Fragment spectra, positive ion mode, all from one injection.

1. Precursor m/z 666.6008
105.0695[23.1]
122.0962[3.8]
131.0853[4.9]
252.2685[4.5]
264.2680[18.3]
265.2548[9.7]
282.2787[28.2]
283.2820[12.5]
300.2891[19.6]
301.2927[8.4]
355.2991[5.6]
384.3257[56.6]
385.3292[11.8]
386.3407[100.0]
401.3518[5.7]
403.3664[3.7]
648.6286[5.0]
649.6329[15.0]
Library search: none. Ranked ion formulas (unconfirmed): C41H80NO5+, score 0.26. By mass alone: 105.0695 C8H9+. It comes off at 32.2 min.

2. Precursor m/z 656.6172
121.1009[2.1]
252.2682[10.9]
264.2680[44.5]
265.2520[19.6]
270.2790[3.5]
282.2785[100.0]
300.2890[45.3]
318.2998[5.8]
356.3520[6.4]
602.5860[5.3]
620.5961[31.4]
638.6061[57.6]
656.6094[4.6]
Tentatively the lipid Cer 40:0;O4 (C40H81NO5, [M+H]+). It comes off at 33.8 min.

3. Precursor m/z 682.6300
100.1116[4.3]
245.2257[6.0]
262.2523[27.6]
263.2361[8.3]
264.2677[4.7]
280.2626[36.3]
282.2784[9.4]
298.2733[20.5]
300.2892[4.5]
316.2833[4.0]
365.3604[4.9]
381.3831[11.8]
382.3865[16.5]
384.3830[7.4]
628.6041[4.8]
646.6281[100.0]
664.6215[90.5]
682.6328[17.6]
Tentative composition C42H84NO5+. Likely class: Sphingolipids. It comes off at 33.9 min.

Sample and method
Source given for the study: soil microbial community
Instrument: LTQ Orbitrap Velos Pro
Sample: time: 30 min after wet-up; treatment: rewetting with water to 19% gravimetric water; method: LC-MS/MS positive mode, reversed-phase lipidomics; material: arid grassland soil
Dataset: Influence of drought and wet-up on the soil lipidome (PNNL Soils SFA)
MassIVE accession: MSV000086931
